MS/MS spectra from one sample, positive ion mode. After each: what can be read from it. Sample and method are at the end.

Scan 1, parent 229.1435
(69.0699, 144) = C5H9+ (C7H12O4 lost)
(81.0699, 145) = C6H9+ (C6H12O4 lost)
(105.0698, 132) = C8H9+ (C4H12O4 lost)
(109.1012, 220) = C8H13+ (C4H8O4 lost)
(123.1168, 325) = C9H15+ (C3H6O4 lost)
(133.1011, 145) = C10H13+ (C2H8O4 lost)
(147.1167, 881) = C11H15+ (CH6O4 lost)
(151.1117, 182) = C10H15O+ (C2H6O3 lost)
(165.1273, 972) = C11H17O+ (CH2O2 + H2O lost)
(175.1117, 380) = C12H15O+ (3 H2O lost)
(183.1378, 143) = C11H19O2+ (CH2O2 lost)
(193.1223, 999) = C12H17O2+ (2 H2O lost)
(211.1326, 256) = C12H19O3+ (H2O lost)
(229.1423, 432) = precursor
Assignment: Likely the lipid FA 12:2;O2 (C12H20O4, [M+H]+). (p = 0.72). Retention 3.9 min.

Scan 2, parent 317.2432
(81.0699, 170) = C6H9+
(90.0549, 133) = C3H8NO2+
(95.0856, 194) = C7H11+
(102.0913, 112) = C5H12NO+
(107.0467, 114)
(109.1012, 181) = C8H13+
(123.1169, 122) = C9H15+ (C7H18N2O4 lost)
(137.1325, 999) = C10H17+ (C6H16N2O4 lost)
(163.0727, 187)
(165.1273, 465) = C11H17O+ (C5H16N2O3 lost)
(254.1748, 548) = C14H24NO3+ (C2H9NO lost)
(272.0804, 412)
(272.1855, 479) = C14H26NO4+ (C2H7N lost)
(287.1252, 155)
Assignment: Best ion formula, uncertain: C16H33N2O4+. Another ion of the same compound would help confirm this. (p = 0.62). Retention 3.8 min.

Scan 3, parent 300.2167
(69.0700, 297) = C5H9+
(86.0600, 395) = C4H8NO+
(95.0855, 239) = C7H11+
(109.1012, 224) = C8H13+ (C8H17NO4 lost)
(113.0597, 300) = C6H9O2+ (C10H21NO2 lost)
(147.0440, 242) = C9H7O2+ (C7H23NO2 lost)
(151.1481, 280) = C11H19+ (C5H11NO4 lost)
(161.1324, 233) = C12H17+ (C4H13NO4 lost)
(163.0726, 999)
(177.0883, 499)
(179.1430, 420) = C12H19O+ (C4H11NO3 lost)
(207.0989, 272)
(282.2059, 471) = C16H28NO3+ (H2O lost)
(300.2170, 467) = precursor
Assignment: Composition C16H30NO4+; not identified further. This scan alone may not settle the call. (p = 0.94). Retention 3.8 min.

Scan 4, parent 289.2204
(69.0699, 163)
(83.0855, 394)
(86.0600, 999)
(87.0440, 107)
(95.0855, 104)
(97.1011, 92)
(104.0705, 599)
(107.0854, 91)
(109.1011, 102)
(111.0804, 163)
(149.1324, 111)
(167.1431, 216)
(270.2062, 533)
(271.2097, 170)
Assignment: Low-mass fragments fit 97.1011 C7H13+, 87.0440 C4H7O2+, 86.0600 C4H8NO+, 83.0855 C6H11+, 69.0699 C5H9+. Retention 3.9 min.

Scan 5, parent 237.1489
(81.0699, 188) = C6H9+ (C8H12O3 lost)
(95.0855, 193) = C7H11+ (C7H10O3 lost)
(105.0699, 286) = C8H9+ (C6H12O3 lost)
(137.0597, 286) = C8H9O2+ (C6H12O lost)
(153.0546, 305) = C8H9O3+ (C6H12 lost)
(159.1168, 318) = C12H15+ (C2H6O3 lost)
(173.1324, 312) = C13H17+ (CH2O2 + H2O lost)
(191.1429, 392) = C13H19O+ (CH2O2 lost)
(196.0968, 257)
(197.0808, 984)
(201.1273, 203) = C14H17O+ (2 H2O lost)
(218.1538, 294)
(219.1380, 636) = C14H19O2+ (H2O lost)
(237.1480, 999) = precursor
Assignment: Composition C14H21O3+; not identified further. (p = 0.99). Retention 3.9 min.

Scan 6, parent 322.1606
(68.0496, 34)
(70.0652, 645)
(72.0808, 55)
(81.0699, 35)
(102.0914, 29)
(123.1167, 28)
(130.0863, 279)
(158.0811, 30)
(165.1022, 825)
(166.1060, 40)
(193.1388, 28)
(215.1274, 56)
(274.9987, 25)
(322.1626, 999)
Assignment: Tentative formulas, best first: C12H24N3O7+ (score 0.63, explains 90%). If right, neutral C12H23N3O7, [M+H]+. Assuming C12H24N3O7+: main product ions: 215.1274 C11H19O4+, 165.1022 C9H13N2O+, 130.0863 C6H12NO2+, 81.0699 C6H9+, 72.0808 C4H10N+, 70.0652 C4H8N+, 68.0496 C4H6N+. Retention 3.9 min.

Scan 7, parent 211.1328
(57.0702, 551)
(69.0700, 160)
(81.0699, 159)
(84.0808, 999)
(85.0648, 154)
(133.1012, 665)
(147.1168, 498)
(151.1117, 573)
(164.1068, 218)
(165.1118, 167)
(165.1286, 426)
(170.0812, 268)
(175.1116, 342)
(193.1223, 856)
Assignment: Mass differences fit H2O to 193.1223, 2 H2O to 175.1116, C2H4O2 to 151.1117, CH2O2 + H2O to 147.1168. Low-mass fragments fit 164.1068 C10H14NO+, 151.1117 C10H15O+, 147.1168 C11H15+, 133.1012 C10H13+, 85.0648 C5H9O+, 81.0699 C6H9+, 69.0700 C5H9+, 57.0702 C4H9+. Retention 3.9 min.

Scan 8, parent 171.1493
(69.0700, 175) = C5H9+ (C4H10N2O lost)
(72.0444, 366) = C3H6NO+ (C6H13N lost)
(83.0855, 186) = C6H11+ (C3H8N2O lost)
(89.0709, 619) = C3H9N2O+ (C6H10 lost)
(107.0855, 111) = C8H11+ (CH8N2O lost)
(109.1011, 92) = C8H13+ (CH6N2O lost)
(111.0805, 91) = C7H11O+ (C2H8N2 lost)
(125.0598, 161)
(125.9611, 98)
(130.0499, 100)
(130.9664, 184)
(148.0185, 132)
(148.9770, 519)
(171.1491, 999) = precursor
Assignment: Tentatively 3-Cyclohexyl-1,1-dimethylurea, CN(C)C(=O)NC1CCCCC1 or a related isomer (C9H18N2O, [M+H]+). (p = 0.56). Retention 3.9 min.
Possible structures for C9H18N2O [M+H]+ (probability): 3-Cyclohexyl-1,1-dimethylurea, CN(C)C(=O)NC1CCCCC1 (47%) | other (53%)

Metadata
Sample origin: Alternaria
Instrument: Q Exactive
This injection: extract: ethyl acetate; time: 3 weeks; material: fungal culture extract; method: C18 reverse phase, positive ESI, Q Exactive
Study: Chemical and Genetic Fungal Diversity
Accession: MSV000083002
